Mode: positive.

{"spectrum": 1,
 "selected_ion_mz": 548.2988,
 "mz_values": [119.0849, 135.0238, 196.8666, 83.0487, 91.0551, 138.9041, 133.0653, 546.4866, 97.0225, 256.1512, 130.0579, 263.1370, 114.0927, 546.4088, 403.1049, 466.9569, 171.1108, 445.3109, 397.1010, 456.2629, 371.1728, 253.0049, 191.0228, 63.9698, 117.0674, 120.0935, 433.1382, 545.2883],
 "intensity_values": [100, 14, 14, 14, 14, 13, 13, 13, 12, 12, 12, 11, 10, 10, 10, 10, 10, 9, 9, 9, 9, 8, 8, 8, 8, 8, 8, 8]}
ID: Fragments with one fitting formula: 114.0927 C6H12NO+, 91.0551 C7H7+. Observed at 8.6 min.

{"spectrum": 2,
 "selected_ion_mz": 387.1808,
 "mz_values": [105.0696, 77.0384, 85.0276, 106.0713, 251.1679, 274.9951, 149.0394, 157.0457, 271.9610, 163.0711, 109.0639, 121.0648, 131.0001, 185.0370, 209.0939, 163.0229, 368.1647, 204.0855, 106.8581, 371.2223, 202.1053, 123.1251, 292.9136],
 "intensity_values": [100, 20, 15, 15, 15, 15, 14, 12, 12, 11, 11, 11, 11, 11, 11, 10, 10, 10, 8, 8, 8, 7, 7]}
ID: Tentatively Cc1ccc(C2OC3COC(c4ccc(C)cc4)OC3C(C(O)CO)O2)cc1 (C22H26O6, [M+H]+). Observed at 5.7 min.
Peak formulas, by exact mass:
  77.0384 = C6H5+
  85.0276 = C4H5O2+
  105.0696 = C8H9+
  109.0639 = C7H9O+
  121.0648 = C8H9O+
  163.0229 = C5H7O6+
Structure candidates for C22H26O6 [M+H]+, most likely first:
  Cc1ccc(C2OC3COC(c4ccc(C)cc4)OC3C(C(O)CO)O2)cc1 58%
  other 42%

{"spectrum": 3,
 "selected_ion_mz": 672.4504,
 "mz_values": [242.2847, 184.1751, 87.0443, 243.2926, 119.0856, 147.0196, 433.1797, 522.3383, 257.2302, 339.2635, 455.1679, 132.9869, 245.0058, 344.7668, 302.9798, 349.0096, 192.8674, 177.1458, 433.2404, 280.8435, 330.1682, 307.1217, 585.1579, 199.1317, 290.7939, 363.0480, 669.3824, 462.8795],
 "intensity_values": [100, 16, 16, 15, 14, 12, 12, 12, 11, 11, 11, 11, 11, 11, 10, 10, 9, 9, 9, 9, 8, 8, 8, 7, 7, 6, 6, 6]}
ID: Fragments with one fitting formula: 119.0856 C9H11+, 87.0443 C4H7O2+. Observed at 7.2 min.

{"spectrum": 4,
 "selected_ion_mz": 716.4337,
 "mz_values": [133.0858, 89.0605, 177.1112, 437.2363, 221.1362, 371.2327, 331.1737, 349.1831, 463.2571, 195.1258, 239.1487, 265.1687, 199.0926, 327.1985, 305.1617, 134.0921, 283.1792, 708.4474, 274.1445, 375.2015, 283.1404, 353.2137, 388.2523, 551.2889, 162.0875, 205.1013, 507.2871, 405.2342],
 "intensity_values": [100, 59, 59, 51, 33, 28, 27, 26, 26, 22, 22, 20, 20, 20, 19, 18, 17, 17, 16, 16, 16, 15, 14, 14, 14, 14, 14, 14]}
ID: Tentative composition C36H58N7O8+. The call may need more than this one scan. Observed at 4.0 min.
Peak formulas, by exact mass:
  162.0875 = C5H12N3O3+
  205.1013 = C16H13+
  265.1687 = C18H21N2+
  274.1445 = C16H20NO3+
  327.1985 = C10H27N6O6+
  371.2327 = C22H31N2O3+
  405.2342 = C17H33N4O7+

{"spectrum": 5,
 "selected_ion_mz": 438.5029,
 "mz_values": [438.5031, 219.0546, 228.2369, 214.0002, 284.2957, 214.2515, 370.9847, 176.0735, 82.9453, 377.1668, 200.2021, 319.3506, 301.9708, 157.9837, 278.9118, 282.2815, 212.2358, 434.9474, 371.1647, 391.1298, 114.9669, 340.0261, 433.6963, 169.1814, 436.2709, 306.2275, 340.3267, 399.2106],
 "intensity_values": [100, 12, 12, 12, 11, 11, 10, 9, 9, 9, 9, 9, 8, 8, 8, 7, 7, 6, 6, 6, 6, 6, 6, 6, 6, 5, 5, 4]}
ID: Tentative composition C30H64N+. Observed at 13.1 min.

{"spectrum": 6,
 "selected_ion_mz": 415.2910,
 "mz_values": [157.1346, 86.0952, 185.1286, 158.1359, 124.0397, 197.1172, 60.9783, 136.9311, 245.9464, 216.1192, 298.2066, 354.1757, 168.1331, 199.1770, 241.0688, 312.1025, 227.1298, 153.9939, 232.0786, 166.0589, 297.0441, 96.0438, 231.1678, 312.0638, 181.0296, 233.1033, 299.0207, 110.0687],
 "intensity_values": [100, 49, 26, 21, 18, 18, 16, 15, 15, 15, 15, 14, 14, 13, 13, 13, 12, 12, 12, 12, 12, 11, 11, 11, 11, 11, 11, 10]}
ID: Fragments with one fitting formula: 157.1346 C8H17N2O+, 86.0952 C5H12N+. Possible markers: 86.0952 (leucine or isoleucine immonium). Observed at 3.7 min.

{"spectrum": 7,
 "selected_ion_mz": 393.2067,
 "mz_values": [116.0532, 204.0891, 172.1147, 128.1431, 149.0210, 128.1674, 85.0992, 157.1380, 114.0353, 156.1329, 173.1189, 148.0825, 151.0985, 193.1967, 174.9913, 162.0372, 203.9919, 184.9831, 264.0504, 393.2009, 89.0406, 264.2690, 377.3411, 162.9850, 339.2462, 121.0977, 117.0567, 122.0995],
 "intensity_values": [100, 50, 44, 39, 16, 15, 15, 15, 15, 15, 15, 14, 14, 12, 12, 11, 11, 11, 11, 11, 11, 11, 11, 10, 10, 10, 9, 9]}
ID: Fragments with one fitting formula: 128.1431 C8H18N+. Observed at 9.1 min.

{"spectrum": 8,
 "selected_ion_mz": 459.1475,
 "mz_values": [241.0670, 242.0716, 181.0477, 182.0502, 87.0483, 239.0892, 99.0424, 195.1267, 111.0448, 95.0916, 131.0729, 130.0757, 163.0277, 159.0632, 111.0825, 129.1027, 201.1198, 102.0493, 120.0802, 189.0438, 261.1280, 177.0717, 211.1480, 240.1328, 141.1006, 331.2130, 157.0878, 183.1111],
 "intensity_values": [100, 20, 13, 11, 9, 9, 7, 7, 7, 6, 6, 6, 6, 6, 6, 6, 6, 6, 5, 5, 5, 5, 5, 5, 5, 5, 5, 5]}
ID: Tentative composition C18H28NaO12+. A better scan would help confirm this. Observed at 3.9 min.
Peak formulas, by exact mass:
  99.0424 = C3H8NaO2+
  111.0448 = C6H7O2+
  159.0632 = C5H12NaO4+
  181.0477 = C7H10NaO4+
  211.1480 = C16H19+
  239.0892 = C10H16NaO5+
  241.0670 = C9H14NaO6+

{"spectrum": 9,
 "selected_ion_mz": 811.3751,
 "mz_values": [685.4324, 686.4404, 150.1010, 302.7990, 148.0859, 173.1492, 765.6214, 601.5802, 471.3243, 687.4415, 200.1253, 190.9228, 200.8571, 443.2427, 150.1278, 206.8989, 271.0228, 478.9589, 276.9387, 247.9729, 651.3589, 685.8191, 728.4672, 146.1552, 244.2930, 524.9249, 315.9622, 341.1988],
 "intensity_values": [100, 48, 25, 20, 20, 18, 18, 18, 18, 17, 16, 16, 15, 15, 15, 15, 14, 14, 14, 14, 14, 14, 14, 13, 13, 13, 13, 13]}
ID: Fragments with one fitting formula: 150.1278 C10H16N+, 146.1552 C8H20NO+. Observed at 13.0 min.

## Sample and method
Species named by the depositors: Homo sapiens
Mass spectrometer: maXis
Preparation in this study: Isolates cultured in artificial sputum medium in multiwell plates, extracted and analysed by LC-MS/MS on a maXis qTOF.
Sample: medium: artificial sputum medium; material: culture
Study: CF Strains ASM Media
Repository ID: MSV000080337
